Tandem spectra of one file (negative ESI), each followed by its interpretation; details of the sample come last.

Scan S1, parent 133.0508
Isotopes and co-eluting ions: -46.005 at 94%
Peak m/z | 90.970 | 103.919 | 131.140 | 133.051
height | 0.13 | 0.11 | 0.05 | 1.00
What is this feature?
Ion formula C5H9O4-; adduct and structure open. RT = 78 s Collision energy 35.

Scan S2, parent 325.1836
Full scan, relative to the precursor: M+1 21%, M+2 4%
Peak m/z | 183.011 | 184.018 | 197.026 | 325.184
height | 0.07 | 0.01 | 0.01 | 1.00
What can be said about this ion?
Ion formula C18H29O3S-; adduct and structure open. This scan alone may not settle the call. RT = 87 s Collision energy 35.

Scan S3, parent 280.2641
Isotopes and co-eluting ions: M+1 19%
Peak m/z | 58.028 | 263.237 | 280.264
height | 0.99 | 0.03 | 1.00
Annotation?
Ion formula C18H34NO-; adduct and structure open. RT = 87 s Collision energy 35.

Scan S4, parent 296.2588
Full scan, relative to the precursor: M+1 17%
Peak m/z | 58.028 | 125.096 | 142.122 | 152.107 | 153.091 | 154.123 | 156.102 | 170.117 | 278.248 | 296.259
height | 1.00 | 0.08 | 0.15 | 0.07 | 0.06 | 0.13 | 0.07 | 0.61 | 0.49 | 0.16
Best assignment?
Ion formula C18H34NO2-; adduct and structure open. RT = 92 s Collision energy 35.

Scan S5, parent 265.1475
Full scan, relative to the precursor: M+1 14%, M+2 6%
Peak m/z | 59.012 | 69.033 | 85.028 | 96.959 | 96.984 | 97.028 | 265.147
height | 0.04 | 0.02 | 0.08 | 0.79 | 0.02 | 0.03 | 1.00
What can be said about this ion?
Tentative composition C12H25O4S-. This scan alone may not settle the call. RT = 92 s Collision energy 35.

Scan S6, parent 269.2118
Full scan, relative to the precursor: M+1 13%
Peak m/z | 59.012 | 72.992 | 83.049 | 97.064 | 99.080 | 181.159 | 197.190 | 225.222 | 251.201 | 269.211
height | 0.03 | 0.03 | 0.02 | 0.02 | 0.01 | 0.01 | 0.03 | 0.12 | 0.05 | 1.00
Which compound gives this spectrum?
Tentative composition C16H29O3-. RT = 92 s Collision energy 35.

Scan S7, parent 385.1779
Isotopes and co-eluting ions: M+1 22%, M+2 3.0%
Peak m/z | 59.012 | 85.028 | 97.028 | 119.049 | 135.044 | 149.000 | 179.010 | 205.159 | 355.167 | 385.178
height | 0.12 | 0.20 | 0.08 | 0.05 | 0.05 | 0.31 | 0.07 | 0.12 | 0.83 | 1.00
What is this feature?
Likely metal adduct ion. RT = 95 s Collision energy 35.

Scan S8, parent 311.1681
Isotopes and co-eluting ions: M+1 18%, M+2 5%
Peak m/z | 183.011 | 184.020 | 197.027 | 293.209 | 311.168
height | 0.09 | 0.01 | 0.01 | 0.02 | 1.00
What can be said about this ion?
C17H27O3S-; most likely C17H28O3S as [M-H]-. No structure assigned. RT = 97 s Collision energy 35.

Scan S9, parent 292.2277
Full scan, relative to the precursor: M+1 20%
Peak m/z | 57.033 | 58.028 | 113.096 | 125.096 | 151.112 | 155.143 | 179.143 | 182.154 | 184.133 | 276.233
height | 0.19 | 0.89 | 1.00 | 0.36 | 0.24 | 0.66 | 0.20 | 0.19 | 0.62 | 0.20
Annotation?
Ion formula C18H30NO2-; adduct and structure open. This scan alone may not settle the call. RT = 98 s Collision energy 35.

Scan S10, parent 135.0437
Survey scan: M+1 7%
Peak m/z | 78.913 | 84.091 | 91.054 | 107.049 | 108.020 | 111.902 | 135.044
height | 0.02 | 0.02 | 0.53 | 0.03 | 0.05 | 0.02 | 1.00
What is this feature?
Mass differences fit CO2 to 91.054. Low-mass fragments fit 108.020 C4H2N3O-. No confident formula. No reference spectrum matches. RT = 100 s Collision energy 35.

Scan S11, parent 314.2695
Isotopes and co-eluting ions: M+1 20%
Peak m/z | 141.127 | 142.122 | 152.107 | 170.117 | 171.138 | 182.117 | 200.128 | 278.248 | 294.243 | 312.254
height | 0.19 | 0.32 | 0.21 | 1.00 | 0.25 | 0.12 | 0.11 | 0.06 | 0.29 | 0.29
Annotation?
Ion formula C18H36NO3-; adduct and structure open. RT = 103 s Collision energy 35.

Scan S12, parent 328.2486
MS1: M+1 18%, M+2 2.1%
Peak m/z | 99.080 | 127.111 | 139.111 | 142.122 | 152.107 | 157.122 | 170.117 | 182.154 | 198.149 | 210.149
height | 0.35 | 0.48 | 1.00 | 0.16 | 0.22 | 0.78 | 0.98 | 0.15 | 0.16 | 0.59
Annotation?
Ion formula C18H34NO4-; adduct and structure open. RT = 108 s Collision energy 35.

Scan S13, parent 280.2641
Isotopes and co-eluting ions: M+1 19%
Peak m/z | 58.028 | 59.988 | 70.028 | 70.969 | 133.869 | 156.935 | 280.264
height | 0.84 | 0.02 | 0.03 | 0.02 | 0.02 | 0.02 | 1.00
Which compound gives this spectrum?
C18H34NO-; most likely C18H35NO as [M-H]-. No structure assigned. RT = 111 s Collision energy 35.

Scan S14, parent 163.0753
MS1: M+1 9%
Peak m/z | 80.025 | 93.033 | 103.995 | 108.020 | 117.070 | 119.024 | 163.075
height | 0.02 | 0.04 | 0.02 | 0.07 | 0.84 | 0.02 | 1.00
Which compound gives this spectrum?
Mass differences fit CH2O2 to 117.070. Low-mass fragments fit 108.020 C4H2N3O-. No confident formula. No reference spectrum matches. RT = 114 s Collision energy 35.

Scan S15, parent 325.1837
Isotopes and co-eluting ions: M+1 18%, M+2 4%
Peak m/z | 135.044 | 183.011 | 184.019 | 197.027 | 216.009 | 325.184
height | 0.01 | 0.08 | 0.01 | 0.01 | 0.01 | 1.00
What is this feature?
Ion formula C18H29O3S-; adduct and structure open. RT = 114 s Collision energy 35.

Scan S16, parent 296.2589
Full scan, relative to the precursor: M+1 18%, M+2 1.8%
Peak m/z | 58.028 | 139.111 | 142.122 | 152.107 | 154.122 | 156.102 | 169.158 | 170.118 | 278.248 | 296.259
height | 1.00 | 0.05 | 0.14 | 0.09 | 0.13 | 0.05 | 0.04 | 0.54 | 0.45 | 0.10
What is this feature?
Ion formula C18H34NO2-; adduct and structure open. RT = 116 s Collision energy 35.

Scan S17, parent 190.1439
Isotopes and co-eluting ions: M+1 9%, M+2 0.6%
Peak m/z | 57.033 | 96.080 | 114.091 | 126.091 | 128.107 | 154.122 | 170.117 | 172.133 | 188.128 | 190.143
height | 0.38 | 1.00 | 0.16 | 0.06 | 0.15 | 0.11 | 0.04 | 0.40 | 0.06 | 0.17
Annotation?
Ion formula C9H20NO3-; adduct and structure open. RT = 116 s Collision energy 35.

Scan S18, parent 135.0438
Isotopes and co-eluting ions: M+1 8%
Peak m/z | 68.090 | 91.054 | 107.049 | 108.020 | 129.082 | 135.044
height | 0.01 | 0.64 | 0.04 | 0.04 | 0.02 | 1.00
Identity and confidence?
Mass differences fit CO2 to 91.054. Low-mass fragments fit 108.020 C4H2N3O-. No confident formula. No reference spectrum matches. RT = 125 s Collision energy 35.

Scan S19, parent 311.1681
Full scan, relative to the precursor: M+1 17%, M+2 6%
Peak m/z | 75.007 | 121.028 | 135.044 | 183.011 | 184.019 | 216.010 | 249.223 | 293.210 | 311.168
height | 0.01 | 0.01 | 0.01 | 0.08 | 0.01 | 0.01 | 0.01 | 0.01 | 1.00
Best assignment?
Ion formula C17H27O3S-; adduct and structure open. This scan alone may not settle the call. RT = 127 s Collision energy 35.

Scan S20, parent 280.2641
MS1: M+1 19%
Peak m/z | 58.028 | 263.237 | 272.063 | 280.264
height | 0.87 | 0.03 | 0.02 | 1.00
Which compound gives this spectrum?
Tentative composition C18H34NO-. RT = 136 s Collision energy 35.

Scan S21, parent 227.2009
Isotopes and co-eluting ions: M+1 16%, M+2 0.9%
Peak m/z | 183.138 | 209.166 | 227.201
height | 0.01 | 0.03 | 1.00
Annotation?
Tentative composition C14H27O2-. This scan alone may not settle the call. RT = 139 s Collision energy 35.

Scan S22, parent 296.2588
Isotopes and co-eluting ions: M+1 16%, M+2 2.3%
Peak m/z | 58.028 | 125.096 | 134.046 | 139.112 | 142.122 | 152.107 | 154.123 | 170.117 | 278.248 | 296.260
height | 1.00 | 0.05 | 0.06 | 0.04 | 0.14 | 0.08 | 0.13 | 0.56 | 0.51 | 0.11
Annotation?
Ion formula C18H34NO2-; adduct and structure open. RT = 142 s Collision energy 35.

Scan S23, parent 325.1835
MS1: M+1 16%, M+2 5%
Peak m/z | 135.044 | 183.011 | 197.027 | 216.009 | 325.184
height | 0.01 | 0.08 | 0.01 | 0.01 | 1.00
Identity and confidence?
Ion formula C18H29O3S-; adduct and structure open. This scan alone may not settle the call. RT = 145 s Collision energy 35.

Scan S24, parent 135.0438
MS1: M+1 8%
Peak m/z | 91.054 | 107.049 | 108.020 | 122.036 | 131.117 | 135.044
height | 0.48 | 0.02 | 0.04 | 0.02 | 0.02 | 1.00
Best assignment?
Mass differences fit CO2 to 91.054. Low-mass fragments fit 108.020 C4H2N3O-. No confident formula. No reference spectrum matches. RT = 148 s Collision energy 35.

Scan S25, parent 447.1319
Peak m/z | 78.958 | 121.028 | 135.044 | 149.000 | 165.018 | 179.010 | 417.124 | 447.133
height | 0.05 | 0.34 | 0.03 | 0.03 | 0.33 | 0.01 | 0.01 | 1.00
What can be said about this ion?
Ranked ion formulas (unconfirmed): C23H19N4O6- 0.16. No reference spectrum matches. RT = 148 s Collision energy 35.

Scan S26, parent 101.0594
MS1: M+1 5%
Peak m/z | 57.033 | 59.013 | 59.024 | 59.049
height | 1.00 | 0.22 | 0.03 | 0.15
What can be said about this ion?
Mass differences fit C2H2O to 59.049, C3H6 to 59.013. No confident formula. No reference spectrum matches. RT = 151 s Collision energy 35.

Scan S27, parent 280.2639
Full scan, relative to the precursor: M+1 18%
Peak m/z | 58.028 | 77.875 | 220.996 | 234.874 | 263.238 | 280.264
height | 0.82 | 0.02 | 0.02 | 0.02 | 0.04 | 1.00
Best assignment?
Ion formula C18H34NO-; adduct and structure open. This scan alone may not settle the call. RT = 160 s Collision energy 35.

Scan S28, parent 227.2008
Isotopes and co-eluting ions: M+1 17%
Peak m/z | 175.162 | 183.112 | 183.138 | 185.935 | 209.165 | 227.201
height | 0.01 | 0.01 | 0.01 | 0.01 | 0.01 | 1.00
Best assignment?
Tentative composition C14H27O2-. This scan alone may not settle the call. RT = 163 s Collision energy 40.

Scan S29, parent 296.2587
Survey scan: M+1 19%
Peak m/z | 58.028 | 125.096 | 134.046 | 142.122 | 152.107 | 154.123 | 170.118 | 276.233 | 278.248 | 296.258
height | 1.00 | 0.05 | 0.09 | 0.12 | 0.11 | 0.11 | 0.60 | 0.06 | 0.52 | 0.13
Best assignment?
Ion formula C18H34NO2-; adduct and structure open. RT = 166 s Collision energy 35.

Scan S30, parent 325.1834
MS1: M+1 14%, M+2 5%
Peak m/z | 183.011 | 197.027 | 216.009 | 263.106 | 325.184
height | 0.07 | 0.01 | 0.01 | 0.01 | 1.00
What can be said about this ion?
Ion formula C18H29O3S-; adduct and structure open. This scan alone may not settle the call. RT = 169 s Collision energy 35.

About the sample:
Organism or sample type: Mus musculus
MS platform: Thermo Q Exactive Orbitrap
Genotype: Akita diabetic dam
Material: fetal heart
Health: diabetic pregnancy (hyperglycemic)
Time: embryonic day 10
Treatment: 13C-glucose infusion of dam for 3 hours
Study: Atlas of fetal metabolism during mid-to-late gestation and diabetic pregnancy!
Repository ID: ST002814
